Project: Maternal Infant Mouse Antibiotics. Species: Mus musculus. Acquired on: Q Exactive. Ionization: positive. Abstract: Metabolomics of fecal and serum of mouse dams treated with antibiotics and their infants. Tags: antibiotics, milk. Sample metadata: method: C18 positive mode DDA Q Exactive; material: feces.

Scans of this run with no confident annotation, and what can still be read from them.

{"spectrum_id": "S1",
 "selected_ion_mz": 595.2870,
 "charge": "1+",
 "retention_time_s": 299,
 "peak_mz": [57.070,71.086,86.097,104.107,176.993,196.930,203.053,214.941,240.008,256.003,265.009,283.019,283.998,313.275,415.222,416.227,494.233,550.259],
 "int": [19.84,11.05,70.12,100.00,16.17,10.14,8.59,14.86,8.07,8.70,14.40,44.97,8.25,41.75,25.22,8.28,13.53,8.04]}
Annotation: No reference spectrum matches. No confident formula. Small ions: 104.107 C5H14NO+, 86.097 C5H12N+, 71.086 C5H11+, 57.070 C4H9+. Possible markers: 104.107 (choline), 86.097 (leucine or isoleucine immonium).

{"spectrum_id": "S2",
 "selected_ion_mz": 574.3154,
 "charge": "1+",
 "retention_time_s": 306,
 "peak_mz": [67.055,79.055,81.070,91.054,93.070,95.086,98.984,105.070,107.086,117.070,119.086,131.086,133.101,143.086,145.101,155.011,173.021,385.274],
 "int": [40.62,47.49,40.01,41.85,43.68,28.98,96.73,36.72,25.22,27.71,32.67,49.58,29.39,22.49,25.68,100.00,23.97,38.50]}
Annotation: A weak lead: LPG 22:6, C28H45O9P, [M+NH4]+. A better scan would help confirm this. Estimated probability 0.51.
Peaks:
- m/z 67.055 C5H7+
- m/z 79.055 C6H7+
- m/z 81.070 C6H9+
- m/z 91.054 C7H7+
- m/z 93.070 C7H9+
- m/z 95.086 C7H11+
- m/z 98.984 H4O4P+
- m/z 105.070 C8H9+
- m/z 107.086 C8H11+
- m/z 117.070 C9H9+
- m/z 119.086 C9H11+
- m/z 131.086 C10H11+
- m/z 133.101 C10H13+
- m/z 143.086 C11H11+
- m/z 145.101 C11H13+
- m/z 155.011 C3H8O5P+
- m/z 173.021 C3H10O6P+
- m/z 385.274 C25H37O3+

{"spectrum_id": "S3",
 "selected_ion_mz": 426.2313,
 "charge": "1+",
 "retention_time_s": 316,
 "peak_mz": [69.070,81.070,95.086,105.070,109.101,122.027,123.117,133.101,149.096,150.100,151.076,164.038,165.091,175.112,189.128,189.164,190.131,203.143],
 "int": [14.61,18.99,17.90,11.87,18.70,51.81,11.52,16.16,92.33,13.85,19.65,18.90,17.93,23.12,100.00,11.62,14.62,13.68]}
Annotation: Best ion formula, uncertain: C22H36NO5S+. Estimated probability 0.53.
Peaks:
- m/z 69.070 C5H9+
- m/z 81.070 C6H9+
- m/z 95.086 C7H11+
- m/z 105.070 C8H9+
- m/z 109.101 C8H13+
- m/z 122.027 C3H8NO2S+
- m/z 123.117 C9H15+
- m/z 133.101 C10H13+
- m/z 149.096 C10H13O+
- m/z 151.076 C9H11O2+
- m/z 164.038 C5H10NO3S+
- m/z 165.091 C10H13O2+
- m/z 175.112 C12H15O+
- m/z 189.128 C13H17O+
- m/z 189.164 C14H21+
- m/z 203.143 C14H19O+

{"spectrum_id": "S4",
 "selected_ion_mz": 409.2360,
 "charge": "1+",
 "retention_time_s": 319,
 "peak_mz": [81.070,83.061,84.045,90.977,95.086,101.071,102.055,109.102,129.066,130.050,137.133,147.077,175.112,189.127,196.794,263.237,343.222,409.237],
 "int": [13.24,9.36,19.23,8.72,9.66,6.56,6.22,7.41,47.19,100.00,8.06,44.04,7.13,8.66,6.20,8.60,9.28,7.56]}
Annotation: The ion is C21H38KO5+. Another ion of the same compound would help confirm this. Much of the strong signal is not assigned to this ion.

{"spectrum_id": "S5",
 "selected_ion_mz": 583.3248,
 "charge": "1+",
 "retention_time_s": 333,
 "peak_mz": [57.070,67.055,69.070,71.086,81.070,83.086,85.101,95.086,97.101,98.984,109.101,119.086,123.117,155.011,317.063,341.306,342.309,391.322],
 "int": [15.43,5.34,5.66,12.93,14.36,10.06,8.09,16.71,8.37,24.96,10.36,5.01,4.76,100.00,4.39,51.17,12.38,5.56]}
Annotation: Likely the lipid LPI 18:0 (C27H53O12P, [M+H-H2O]+). Estimated probability 0.79.
Peaks:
- m/z 57.070 C4H9+
- m/z 67.055 C5H7+
- m/z 69.070 C5H9+
- m/z 71.086 C5H11+
- m/z 81.070 C6H9+
- m/z 83.086 C6H11+
- m/z 85.101 C6H13+
- m/z 95.086 C7H11+
- m/z 97.101 C7H13+
- m/z 98.984 H4O4P+
- m/z 109.101 C8H13+
- m/z 119.086 C9H11+
- m/z 123.117 C9H15+
- m/z 155.011 C3H8O5P+
- m/z 317.063 C9H18O10P+
- m/z 341.306 C21H41O3+
- m/z 391.322 C25H43O3+

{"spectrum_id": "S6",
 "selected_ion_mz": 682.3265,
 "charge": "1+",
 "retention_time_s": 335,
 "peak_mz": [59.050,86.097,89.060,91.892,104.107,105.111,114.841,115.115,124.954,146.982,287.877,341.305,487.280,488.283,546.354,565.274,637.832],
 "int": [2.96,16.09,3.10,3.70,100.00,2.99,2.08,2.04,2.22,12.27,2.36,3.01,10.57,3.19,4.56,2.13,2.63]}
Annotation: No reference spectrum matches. No confident formula. Small ions: 104.107 C5H14NO+, 86.097 C5H12N+. Possible markers: 104.107 (choline), 86.097 (leucine or isoleucine immonium).

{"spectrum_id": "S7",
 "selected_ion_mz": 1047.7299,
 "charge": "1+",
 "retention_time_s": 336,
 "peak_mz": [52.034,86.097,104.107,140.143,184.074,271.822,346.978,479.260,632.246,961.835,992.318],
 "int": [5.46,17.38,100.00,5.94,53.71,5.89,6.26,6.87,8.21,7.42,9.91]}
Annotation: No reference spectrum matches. No confident formula. Small ions: 104.107 C5H14NO+, 86.097 C5H12N+. Possible markers: 104.107 (choline).

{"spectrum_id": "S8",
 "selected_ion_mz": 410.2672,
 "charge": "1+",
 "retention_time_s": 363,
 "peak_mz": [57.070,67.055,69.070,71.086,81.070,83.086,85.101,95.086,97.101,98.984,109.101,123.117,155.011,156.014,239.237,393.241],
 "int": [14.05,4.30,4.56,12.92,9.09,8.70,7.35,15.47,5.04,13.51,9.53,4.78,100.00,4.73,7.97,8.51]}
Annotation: [M+NH4]+ of C19H37O6P; probably CPA(16:0/0:0), CCCCCCCCCCCCCCCC(=O)OCC1COP(=O)(O)O1 or a near isomer. Likely class: Glycerophospholipids. Estimated probability 0.70.
Peaks:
- m/z 57.070 C4H9+
- m/z 67.055 C5H7+
- m/z 69.070 C5H9+
- m/z 71.086 C5H11+
- m/z 81.070 C6H9+
- m/z 83.086 C6H11+
- m/z 85.101 C6H13+
- m/z 95.086 C7H11+
- m/z 97.101 C7H13+
- m/z 98.984 H4O4P+
- m/z 109.101 C8H13+
- m/z 123.117 C9H15+
- m/z 155.011 C3H8O5P+
- m/z 239.237 C16H31O+
- m/z 393.241 C19H38O6P+
Ranked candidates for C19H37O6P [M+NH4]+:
- CPA(16:0/0:0), CCCCCCCCCCCCCCCC(=O)OCC1COP(=O)(O)O1 70%
- not listed 30%

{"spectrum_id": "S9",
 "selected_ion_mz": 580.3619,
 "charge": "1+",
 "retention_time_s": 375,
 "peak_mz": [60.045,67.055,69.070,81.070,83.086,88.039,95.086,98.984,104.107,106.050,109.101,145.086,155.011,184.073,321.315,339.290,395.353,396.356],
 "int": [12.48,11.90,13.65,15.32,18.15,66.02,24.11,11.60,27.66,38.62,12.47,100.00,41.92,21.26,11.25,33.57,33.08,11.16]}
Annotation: A weak lead: LPS 22:1, C28H54NO9P, [M+H]+. Estimated probability 0.54.
Peaks:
- m/z 60.045 C2H6NO+
- m/z 67.055 C5H7+
- m/z 69.070 C5H9+
- m/z 81.070 C6H9+
- m/z 83.086 C6H11+
- m/z 88.039 C3H6NO2+
- m/z 95.086 C7H11+
- m/z 98.984 H4O4P+
- m/z 104.107 C5H14NO+
- m/z 106.050 C3H8NO3+
- m/z 109.101 C8H13+
- m/z 145.086 C7H13O3+
- m/z 155.011 C3H8O5P+
- m/z 184.073 C5H15NO4P+
- m/z 321.315 C22H41O+
- m/z 339.290 C21H39O3+
- m/z 395.353 C25H47O3+

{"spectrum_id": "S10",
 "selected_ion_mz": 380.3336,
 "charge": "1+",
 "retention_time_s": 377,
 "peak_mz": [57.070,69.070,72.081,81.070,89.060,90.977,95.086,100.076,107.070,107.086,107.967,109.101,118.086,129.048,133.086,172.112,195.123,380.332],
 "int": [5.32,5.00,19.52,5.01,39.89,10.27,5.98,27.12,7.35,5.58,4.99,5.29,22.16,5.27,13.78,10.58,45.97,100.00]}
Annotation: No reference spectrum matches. No confident formula. Small ions: 172.112 C12H14N+, 133.086 C6H13O3+, 118.086 C5H12NO2+, 109.101 C8H13+, 107.086 C8H11+, 107.070 C4H11O3+, 100.076 C5H10NO+, 95.086 C7H11+, 89.060 C4H9O2+, 81.070 C6H9+, 72.081 C4H10N+, 69.070 C5H9+. Possible markers: 133.086 (polyethylene glycol unit), 89.060 (polyethylene glycol unit).

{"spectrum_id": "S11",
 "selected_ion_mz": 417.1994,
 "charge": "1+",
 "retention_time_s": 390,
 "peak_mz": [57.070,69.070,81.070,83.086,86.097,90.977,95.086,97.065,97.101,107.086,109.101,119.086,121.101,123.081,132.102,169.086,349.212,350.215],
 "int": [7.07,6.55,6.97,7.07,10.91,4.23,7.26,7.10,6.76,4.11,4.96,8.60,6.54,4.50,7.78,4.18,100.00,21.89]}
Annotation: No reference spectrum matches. No confident formula. Small ions: 132.102 C6H14NO2+, 121.101 C9H13+, 119.086 C9H11+, 97.101 C7H13+, 97.065 C6H9O+, 95.086 C7H11+, 86.097 C5H12N+, 83.086 C6H11+, 81.070 C6H9+, 69.070 C5H9+.

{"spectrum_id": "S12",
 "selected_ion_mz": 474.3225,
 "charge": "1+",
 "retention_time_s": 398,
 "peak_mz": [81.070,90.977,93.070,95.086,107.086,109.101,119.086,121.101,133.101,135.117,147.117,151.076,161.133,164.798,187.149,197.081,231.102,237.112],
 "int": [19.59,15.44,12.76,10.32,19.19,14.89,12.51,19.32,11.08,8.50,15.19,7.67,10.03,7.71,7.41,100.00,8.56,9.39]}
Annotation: C28H44NO5+; most likely C28H40O5 as [M+NH4]+. No structure assigned. A better scan would help confirm this. Estimated probability 0.86.
Peaks:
- m/z 81.070 C6H9+
- m/z 93.070 C7H9+
- m/z 95.086 C7H11+
- m/z 107.086 C8H11+
- m/z 109.101 C8H13+
- m/z 119.086 C9H11+
- m/z 121.101 C9H13+
- m/z 133.101 C10H13+
- m/z 135.117 C10H15+
- m/z 147.117 C11H15+
- m/z 151.076 C9H11O2+
- m/z 161.133 C12H17+
- m/z 197.081 C10H13O4+
- m/z 231.102 C14H15O3+
- m/z 237.112 C13H17O4+

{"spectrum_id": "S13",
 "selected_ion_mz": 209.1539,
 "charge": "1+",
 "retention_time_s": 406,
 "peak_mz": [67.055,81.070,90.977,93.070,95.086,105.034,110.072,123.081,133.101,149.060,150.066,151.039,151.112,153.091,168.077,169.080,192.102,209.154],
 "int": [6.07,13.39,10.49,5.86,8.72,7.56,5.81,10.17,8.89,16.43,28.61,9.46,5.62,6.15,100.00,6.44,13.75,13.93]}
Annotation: Best ion formula, uncertain: C13H21O2+. Much of the strong signal is not assigned to this ion.

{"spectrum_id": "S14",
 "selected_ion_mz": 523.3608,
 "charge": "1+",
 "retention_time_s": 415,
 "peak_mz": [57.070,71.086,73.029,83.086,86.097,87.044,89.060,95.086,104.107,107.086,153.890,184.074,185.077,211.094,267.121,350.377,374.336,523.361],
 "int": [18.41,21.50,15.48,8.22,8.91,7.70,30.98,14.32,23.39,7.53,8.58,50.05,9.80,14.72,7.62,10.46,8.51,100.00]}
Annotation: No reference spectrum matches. No confident formula. Small ions: 107.086 C8H11+, 104.107 C5H14NO+, 95.086 C7H11+, 89.060 C4H9O2+, 87.044 C4H7O2+, 86.097 C5H12N+, 83.086 C6H11+, 73.029 C3H5O2+, 71.086 C5H11+, 57.070 C4H9+. Possible markers: 104.107 (choline), 89.060 (polyethylene glycol unit).

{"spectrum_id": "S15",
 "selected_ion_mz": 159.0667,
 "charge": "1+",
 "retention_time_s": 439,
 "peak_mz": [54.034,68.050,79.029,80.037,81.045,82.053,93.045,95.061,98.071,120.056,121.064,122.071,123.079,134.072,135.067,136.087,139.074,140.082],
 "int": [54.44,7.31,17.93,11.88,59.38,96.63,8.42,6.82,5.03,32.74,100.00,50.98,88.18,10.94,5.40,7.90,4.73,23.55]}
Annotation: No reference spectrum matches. No confident formula. Small ions: 95.061 C5H7N2+, 81.045 C4H5N2+, 79.029 C4H3N2+.
